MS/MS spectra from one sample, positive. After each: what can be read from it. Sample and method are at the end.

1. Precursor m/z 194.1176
> 70 %: 194.1176 [C11H16NO2+ (precursor)]. 30–70 %: 135.0440 [C8H7O2+ loss of C3H9N]. 10–30 %: 58.0656 [C3H8N+ loss of C8H8O2]. ≤ 10 %: 107.0492 [C7H7O+ loss of C4H9NO]; 136.0470.
ID: [M]+ of C11H16NO2; best candidate, uncertain: (4-carboxyphenyl)methyl-trimethylazanium, C[N+](C)(C)Cc1ccc(C(=O)O)cc1. Elutes at 0.7 min.
Chance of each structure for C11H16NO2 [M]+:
- 58% (4-carboxyphenyl)methyl-trimethylazanium, C[N+](C)(C)Cc1ccc(C(=O)O)cc1
- 6% (3-carboxyphenyl)methyl-trimethylazanium, C[N+](C)(C)Cc1cccc(C(=O)O)c1
- 36% something else

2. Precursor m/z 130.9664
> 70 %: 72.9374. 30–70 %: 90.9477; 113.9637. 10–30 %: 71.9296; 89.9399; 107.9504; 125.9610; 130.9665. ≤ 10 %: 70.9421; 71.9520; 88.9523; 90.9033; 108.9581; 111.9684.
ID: Likely inorganic or metal-containing ion. Elutes at 0.1 min.

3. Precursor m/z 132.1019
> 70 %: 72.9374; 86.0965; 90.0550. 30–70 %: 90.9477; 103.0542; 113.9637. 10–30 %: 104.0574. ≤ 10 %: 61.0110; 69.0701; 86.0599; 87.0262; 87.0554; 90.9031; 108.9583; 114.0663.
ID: C6H14NO2+; most likely C6H13NO2 as [M+H]+. No structure assigned. Much of the strong signal is not assigned to this ion. Elutes at 0.6 min.

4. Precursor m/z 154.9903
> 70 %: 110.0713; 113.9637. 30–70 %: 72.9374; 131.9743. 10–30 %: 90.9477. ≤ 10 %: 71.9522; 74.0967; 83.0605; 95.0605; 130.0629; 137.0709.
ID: Likely inorganic or metal-containing ion. Elutes at 0.2 min.

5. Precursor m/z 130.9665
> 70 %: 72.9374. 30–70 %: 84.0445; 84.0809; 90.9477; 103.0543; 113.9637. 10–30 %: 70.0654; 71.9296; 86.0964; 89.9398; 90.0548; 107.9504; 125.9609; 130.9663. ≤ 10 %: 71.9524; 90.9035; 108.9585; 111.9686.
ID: Reads as iron adduct ion (FeC2H5NO2+). Elutes at 0.6 min.

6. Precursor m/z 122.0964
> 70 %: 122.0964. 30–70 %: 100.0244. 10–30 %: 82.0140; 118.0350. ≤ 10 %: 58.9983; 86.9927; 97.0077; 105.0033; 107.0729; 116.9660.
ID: C8H12N+; most likely C8H11N as [M+H]+. No structure assigned. Elutes at 0.2 min.

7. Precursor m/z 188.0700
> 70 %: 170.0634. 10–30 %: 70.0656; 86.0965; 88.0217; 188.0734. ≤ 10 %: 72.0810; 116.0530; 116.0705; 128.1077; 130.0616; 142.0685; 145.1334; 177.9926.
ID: The ion is C11H10NO2+. Elutes at 0.7 min.

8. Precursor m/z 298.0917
> 70 %: 298.0913 [C13H16NO7+ (precursor)]. 30–70 %: 192.0294 [C9H6NO4+ loss of C4H10O3]; 262.0712 [C13H12NO5+ loss of 2 H2O]. 10–30 %: 84.0808 [C5H10N+]; 192.1014 [C11H14NO2+ loss of C2H2O5]; 232.0605 [C12H10NO4+ loss of CH6O3]; 244.0613 [C13H10NO4+ loss of 3 H2O]. ≤ 10 %: 51.0060; 51.9124; 99.9275; 118.0529; 132.1578; 148.9922; 156.0778; 213.8096; 262.1067; 280.0807 [C13H14NO6+ loss of H2O]; 295.8136.
ID: C13H16NO7+; most likely C13H15NO7 as [M+H]+. No structure assigned. Elutes at 0.7 min.

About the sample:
Sample origin: Rattus
Instrument: Q Exactive
Preparation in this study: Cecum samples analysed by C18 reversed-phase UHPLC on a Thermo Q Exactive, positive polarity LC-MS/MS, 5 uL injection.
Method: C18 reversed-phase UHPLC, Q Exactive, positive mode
Material: cecum
Data set: SEED - Rat Cecum
Tags: SEED, CMI, rat, cecum
